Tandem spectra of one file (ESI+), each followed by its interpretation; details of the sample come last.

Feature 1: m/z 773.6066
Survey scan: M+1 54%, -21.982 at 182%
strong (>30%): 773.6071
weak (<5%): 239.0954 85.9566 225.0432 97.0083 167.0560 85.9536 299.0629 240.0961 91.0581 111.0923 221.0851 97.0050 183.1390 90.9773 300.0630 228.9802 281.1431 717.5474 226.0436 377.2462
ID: Tentative composition C49H82NaO5+. This ion alone may not settle the call. Eluted at 16.0 min. Collision energy 27.5.

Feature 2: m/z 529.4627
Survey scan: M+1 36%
strong (>30%): 235.1697 [C15H23O2+] 219.1749 [C15H23O+] 57.0708 [C4H9+] 161.0964 [C11H13O+]
medium (5-30%): 487.4523 [C33H59O2+ (loss of C2H2O)] 66.0475 71.0863 [C5H11+] 529.4635 [C35H61O3+ (precursor)] 149.0600 [C9H9O2+] 85.1020 [C6H13+] 233.1903 [C16H25O+] 203.1071 [C13H15O2+] 97.0080 165.0551 [C9H9O3+] 259.1698 [C17H23O2+] 107.0497 [C7H7O+] 163.1122 [C11H15O+] 97.1017 [C7H13+] 217.1597 [C15H21O+]
weak (<5%): 66.0459 221.1172 [C13H17O3+] 111.1173 205.1224 167.0704
ID: Tentative composition C35H61O3+. Eluted at 16.4 min. Collision energy 27.5.
Candidates, with the chance of each: CCCCCCCCCCCCCCCCCCOC(=O)CC(O)c1cc(C(C)(C)C)c(O)c(C(C)(C)C)c1 as [M+H-H2O]+ (0.30); CCCCCCCCCCCCCCCCCCOC(=O)C=Cc1cc(C(C)(C)C)c(O)c(C(C)(C)C)c1 as [M+H]+ (0.12); none of these (0.58)

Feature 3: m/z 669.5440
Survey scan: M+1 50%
strong (>30%): 511.3766 [C31H52NaO4+] 243.1360 [C14H20NaO2+] 97.0087 235.1672 [C13H24NaO2+]
medium (5-30%): 553.4235 [C34H58NaO4+] 97.0053 303.1931 249.1831 [C14H26NaO2+] 261.1464 [C14H22NaO3+] 263.1989 [C15H28NaO2+] 319.2611 [C19H36NaO2+] 179.1050 [C9H16NaO2+] 291.2665 [C18H36NaO+] 505.4508 222.7776 651.6429 234.7889 300.1434 284.1630 [C15H24O5+•] 177.9649
ID: Tentative composition C41H74NaO5+. This ion alone may not settle the call. Eluted at 16.4 min. Collision energy 27.5.

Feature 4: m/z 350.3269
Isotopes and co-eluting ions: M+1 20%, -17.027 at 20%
strong (>30%): 151.0968 [C6H15O4+] 89.0604
medium (5-30%): 133.0863 85.1019 [C6H13+] 71.0863 [C5H11+] 57.0707 [C4H9+] 97.0088 107.0709 [C4H11O3+] 128.9540 149.1179 [C7H17O3+] 164.9206 97.0054 227.2016 87.0447 [C4H7O2+] 171.1388 [C10H19O2+]
weak (<5%): 165.8315 69.0708 [C5H9+] 326.7922 59.9280 172.9977 269.0201 134.9419 121.0789 89.1010
ID: [M+NH4]+ of C19H40O4; a weak lead is 2-[2-(2-tridecoxyethoxy)ethoxy]ethanol, CCCCCCCCCCCCCOCCOCCOCCO or something close to it. Likely class: Organooxygen compounds. Eluted at 16.4 min. Collision energy 27.5.
Candidates for C19H40O4 [M+NH4]+, with the chance of each: 2-[2-(2-tridecoxyethoxy)ethoxy]ethanol, CCCCCCCCCCCCCOCCOCCOCCO (0.55); 2-[2-[2-(11-methyldodecoxy)ethoxy]ethoxy]ethanol, CC(C)CCCCCCCCCCOCCOCCOCCO (0.07); none of these (0.38)

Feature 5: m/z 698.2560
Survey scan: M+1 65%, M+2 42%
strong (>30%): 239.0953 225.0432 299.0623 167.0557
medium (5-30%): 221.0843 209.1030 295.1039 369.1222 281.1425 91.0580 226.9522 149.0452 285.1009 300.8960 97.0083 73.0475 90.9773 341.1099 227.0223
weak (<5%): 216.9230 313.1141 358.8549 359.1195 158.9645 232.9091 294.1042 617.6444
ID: Likely siloxane background ion. Eluted at 16.5 min. Collision energy 27.5.

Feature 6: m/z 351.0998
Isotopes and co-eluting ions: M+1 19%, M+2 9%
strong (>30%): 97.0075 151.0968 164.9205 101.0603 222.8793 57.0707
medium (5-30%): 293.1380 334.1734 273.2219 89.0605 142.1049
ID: Composition C19H20KO4+; not identified further. This ion alone may not settle the call. Eluted at 16.6 min. Collision energy 27.5.

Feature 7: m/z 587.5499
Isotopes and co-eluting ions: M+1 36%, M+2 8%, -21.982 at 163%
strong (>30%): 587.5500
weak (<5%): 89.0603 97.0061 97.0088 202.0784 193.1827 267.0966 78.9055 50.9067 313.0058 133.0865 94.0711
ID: Composition C36H72N2NaO2+; not identified further. This ion alone may not settle the call. Eluted at 16.7 min. Collision energy 27.5.

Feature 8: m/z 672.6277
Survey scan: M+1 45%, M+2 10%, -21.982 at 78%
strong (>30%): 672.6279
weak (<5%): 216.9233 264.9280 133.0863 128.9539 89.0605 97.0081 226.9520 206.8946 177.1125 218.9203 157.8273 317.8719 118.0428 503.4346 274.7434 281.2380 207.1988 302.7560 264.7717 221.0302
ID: Composition C42H83NNaO3+; not identified further. This ion alone may not settle the call. Eluted at 16.9 min. Collision energy 27.5.

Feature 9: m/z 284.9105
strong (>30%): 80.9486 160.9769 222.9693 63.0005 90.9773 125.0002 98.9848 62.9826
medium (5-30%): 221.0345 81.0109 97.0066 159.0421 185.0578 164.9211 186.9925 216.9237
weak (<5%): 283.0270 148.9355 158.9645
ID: Likely inorganic or metal-containing ion. A better scan would help confirm this. The spectrum may be mixed. Eluted at 17.0 min. Collision energy 27.5.

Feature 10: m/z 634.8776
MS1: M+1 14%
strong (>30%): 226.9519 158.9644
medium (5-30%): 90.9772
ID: Likely inorganic or metal-containing ion. Eluted at 17.1 min. Collision energy 27.5.

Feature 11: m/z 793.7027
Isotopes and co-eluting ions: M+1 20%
strong (>30%): 522.4515 521.4485 520.4455 81.0707 [C6H9+] 549.4784 [C34H63NO4+•] 95.0861 [C7H11+] 550.4822 109.1018 [C8H13+] 121.1016 [C9H13+] 135.1173 [C10H15+]
medium (5-30%): 69.0707 [C5H9+] 548.4749 83.0863 [C6H11+] 122.1050 237.2221 [C16H29O+] 238.2250 97.1019 [C7H13+] 97.0064 519.4412 [C33H59O4+] 84.0896 136.1205 111.1173 [C8H15+] 158.9645 67.0551 [C5H7+] 57.0707 [C4H9+] 130.1595 [C8H20N+] 209.1910 [C14H25O+] 93.0704 [C7H9+] 226.9520 210.1935 90.9772 82.0740 96.0895 123.1173 [C9H15+] 88.1130 [C5H14N+] 567.0505
ID: Tentative composition C48H93N2O6+. This ion alone may not settle the call. Eluted at 17.3 min. Collision energy 27.5.

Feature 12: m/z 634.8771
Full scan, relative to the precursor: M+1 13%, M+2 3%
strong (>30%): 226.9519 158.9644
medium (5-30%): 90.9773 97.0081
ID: Likely inorganic or metal-containing ion. Eluted at 17.5 min. Collision energy 27.5.

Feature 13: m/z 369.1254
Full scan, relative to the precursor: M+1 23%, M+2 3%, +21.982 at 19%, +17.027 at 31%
strong (>30%): 327.0786 [C18H16O4P+ (loss of C3H6)]
medium (5-30%): 164.9208 232.9084 65.9318 369.1255 [C21H22O4P+ (precursor)]
weak (<5%): 96.9225
ID: Tentatively 2-Isopropylphenyl diphenyl phosphate, CC(C)c1ccccc1OP(=O)(Oc1ccccc1)Oc1ccccc1 (C21H21O4P, [M+H]+). Eluted at 17.5 min. Collision energy 27.5.
Candidates for C21H21O4P [M+H]+, with the chance of each: 2-Isopropylphenyl diphenyl phosphate, CC(C)c1ccccc1OP(=O)(Oc1ccccc1)Oc1ccccc1 (0.55); diphenyl (4-propan-2-ylphenyl) phosphate, CC(C)c1ccc(OP(=O)(Oc2ccccc2)Oc2ccccc2)cc1 (0.16); none of these (0.29)

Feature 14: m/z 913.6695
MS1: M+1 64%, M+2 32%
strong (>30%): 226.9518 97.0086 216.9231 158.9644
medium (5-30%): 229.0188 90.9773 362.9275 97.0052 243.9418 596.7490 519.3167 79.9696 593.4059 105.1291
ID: Composition C57H94KO6+; not identified further. This ion alone may not settle the call. Much of the strong signal is not assigned to this ion. Eluted at 17.8 min. Collision energy 27.5.

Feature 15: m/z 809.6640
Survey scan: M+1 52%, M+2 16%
strong (>30%): 809.6643 [C50H90NaO6+ (precursor)]
medium (5-30%): 555.4402 [C34H60NaO4+] 533.4582 [C34H61O4+] 541.4268 [C35H57O4+] 81.0707 [C6H9+] 583.4713 [C36H64NaO4+] 547.4730 519.4424 [C33H59O4+] 135.1174 [C10H15+] 561.4910 [C36H65O4+] 95.0862 [C7H11+]
weak (<5%): 109.1017 [C8H13+] 569.4556 [C35H62NaO4+] 97.1019 [C7H13+] 97.0060 237.2219 [C16H29O+] 90.9772 83.0863 [C6H11+] 158.9645 89.9628 505.4267 [C32H57O4+] 226.9528 149.1335 [C11H17+] 69.0707 [C5H9+] 89.9603 342.2198 327.2294 313.7559 739.4188 428.1350 287.7280 67.0552 [C5H7+]
ID: Tentative composition C50H90NaO6+. Eluted at 17.9 min. Collision energy 27.5.

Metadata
Species: Homo sapiens
MS platform: Thermo Q Exactive Orbitrap
Preparation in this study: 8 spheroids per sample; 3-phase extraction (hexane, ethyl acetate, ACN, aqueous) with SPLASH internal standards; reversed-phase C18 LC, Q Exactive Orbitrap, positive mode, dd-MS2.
Strain: TERT-hWA
Method: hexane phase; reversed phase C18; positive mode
Extract: hexane phase
Time: day 6
Material: Adipocyte spheroids
Treatment: adipogenic differentiation cocktail
Data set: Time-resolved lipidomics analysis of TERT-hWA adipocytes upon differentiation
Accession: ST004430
